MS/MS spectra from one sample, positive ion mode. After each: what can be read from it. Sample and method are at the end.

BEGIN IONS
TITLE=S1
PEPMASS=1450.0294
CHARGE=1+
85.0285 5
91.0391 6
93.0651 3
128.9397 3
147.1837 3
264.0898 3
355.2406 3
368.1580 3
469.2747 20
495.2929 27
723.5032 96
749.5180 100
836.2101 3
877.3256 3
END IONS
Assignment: Fragments with one fitting formula: 91.0391 C3H7O3+, 85.0285 C4H5O2+. Formula: undetermined. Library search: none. It comes off at 630 s.

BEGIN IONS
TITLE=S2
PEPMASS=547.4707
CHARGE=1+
79.0546 9 C6H7+
81.0700 56 C6H9+
83.0859 40 C6H11+
85.1012 10 C6H13+
91.9016 7
91.9064 9
93.0701 20 C7H9+
95.0855 44 C7H11+
97.1014 24 C7H13+
99.0804 8 C6H11O+
107.0857 14 C8H11+
109.1013 20 C8H13+
110.0313 6
115.8438 5
121.1013 32 C9H13+
123.1170 14 C9H15+
135.1168 28 C10H15+
137.1333 14 C10H17+
139.1117 7 C9H15O+
149.1325 11 C11H17+
217.1948 8 C16H25+
219.2105 10 C16H27+
237.2206 10 C16H29O+
310.9388 7
311.2571 9
359.6622 7
530.7928 6
547.4711 100 C35H63O4+ precursor
END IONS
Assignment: Best ion formula, uncertain: C35H63O4+. It comes off at 636 s.

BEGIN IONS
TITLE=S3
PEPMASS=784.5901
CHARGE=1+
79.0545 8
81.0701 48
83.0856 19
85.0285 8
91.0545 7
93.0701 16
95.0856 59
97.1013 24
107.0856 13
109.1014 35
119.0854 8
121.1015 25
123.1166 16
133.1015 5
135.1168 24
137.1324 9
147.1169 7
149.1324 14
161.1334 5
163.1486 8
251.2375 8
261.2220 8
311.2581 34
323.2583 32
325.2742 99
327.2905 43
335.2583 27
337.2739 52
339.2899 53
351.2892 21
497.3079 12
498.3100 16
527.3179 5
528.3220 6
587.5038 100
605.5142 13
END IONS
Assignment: Fragments with one fitting formula: 163.1486 C12H19+, 149.1324 C11H17+, 147.1169 C11H15+, 137.1324 C10H17+, 135.1168 C10H15+, 123.1166 C9H15+, 121.1015 C9H13+, 119.0854 C9H11+, 109.1014 C8H13+, 107.0856 C8H11+, 97.1013 C7H13+, 95.0856 C7H11+, 93.0701 C7H9+, 91.0545 C7H7+, 85.0285 C4H5O2+, 83.0856 C6H11+, 81.0701 C6H9+, 79.0545 C6H7+. Formula: undetermined. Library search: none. It comes off at 654 s.

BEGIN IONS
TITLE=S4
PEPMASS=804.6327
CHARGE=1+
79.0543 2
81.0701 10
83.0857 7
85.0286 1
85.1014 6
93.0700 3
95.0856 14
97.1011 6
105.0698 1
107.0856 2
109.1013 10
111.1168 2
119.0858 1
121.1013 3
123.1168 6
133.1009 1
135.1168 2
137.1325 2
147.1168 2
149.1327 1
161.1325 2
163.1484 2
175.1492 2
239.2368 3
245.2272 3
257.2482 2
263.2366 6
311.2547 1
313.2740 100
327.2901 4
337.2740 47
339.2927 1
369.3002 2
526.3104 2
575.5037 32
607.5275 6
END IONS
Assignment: Fragments with one fitting formula: 123.1168 C9H15+, 109.1013 C8H13+, 97.1011 C7H13+, 95.0856 C7H11+, 85.1014 C6H13+, 83.0857 C6H11+, 81.0701 C6H9+. Formula: undetermined. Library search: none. It comes off at 656 s.

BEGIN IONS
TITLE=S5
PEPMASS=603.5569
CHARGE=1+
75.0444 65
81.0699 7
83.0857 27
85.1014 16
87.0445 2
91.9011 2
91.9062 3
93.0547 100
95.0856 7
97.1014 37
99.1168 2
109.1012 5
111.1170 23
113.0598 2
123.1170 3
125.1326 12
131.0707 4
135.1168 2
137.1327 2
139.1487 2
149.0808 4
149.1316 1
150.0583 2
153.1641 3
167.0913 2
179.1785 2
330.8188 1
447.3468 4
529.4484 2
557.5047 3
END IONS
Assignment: Ranked ion formulas (unconfirmed): C36H75O6+, score 0.72. Top candidate: [M+H]+ of C36H74O6. Assuming C36H75O6+: peaks explained: 125.1326 C9H17+, 111.1170 C8H15+, 109.1012 C8H13+, 97.1014 C7H13+, 95.0856 C7H11+, 93.0547 C3H9O3+, 85.1014 C6H13+, 83.0857 C6H11+, 81.0699 C6H9+, 75.0444 C3H7O2+. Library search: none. It comes off at 623 s.

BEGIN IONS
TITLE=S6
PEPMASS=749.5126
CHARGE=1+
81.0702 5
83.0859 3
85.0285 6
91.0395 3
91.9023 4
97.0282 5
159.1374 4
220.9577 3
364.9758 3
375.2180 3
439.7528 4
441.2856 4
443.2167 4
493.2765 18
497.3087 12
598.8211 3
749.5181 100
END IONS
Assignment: Fragments with one fitting formula: 97.0282 C5H5O2+, 91.0395 C3H7O3+, 85.0285 C4H5O2+, 83.0859 C6H11+, 81.0702 C6H9+. Formula: undetermined. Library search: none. It comes off at 649 s.

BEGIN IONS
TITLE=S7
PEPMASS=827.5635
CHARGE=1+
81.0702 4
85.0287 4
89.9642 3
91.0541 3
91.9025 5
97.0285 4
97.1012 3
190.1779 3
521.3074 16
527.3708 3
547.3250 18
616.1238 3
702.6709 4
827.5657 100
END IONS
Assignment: Fragments with one fitting formula: 97.1012 C7H13+, 97.0285 C5H5O2+, 91.0541 C7H7+, 85.0287 C4H5O2+, 81.0702 C6H9+. Possible markers: 91.0541 (benzyl or tropylium). Formula: undetermined. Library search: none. It comes off at 648 s.

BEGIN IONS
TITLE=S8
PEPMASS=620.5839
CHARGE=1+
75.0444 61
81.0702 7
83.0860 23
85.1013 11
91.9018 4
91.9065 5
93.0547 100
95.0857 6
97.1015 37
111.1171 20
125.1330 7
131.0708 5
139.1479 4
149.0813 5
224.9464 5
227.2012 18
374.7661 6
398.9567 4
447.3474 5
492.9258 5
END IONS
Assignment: Fragments with one fitting formula: 131.0708 C6H11O3+, 125.1330 C9H17+, 111.1171 C8H15+, 97.1015 C7H13+, 95.0857 C7H11+, 93.0547 C3H9O3+, 85.1013 C6H13+, 83.0860 C6H11+, 81.0702 C6H9+, 75.0444 C3H7O2+. Formula: undetermined. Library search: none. It comes off at 624 s.

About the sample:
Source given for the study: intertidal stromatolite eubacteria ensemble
Acquired on: Q Exactive
Preparation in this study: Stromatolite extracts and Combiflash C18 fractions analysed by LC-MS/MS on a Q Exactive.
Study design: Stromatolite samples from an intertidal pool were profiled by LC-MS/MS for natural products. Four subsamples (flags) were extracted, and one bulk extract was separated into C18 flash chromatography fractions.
Setting: intertidal pool
Project: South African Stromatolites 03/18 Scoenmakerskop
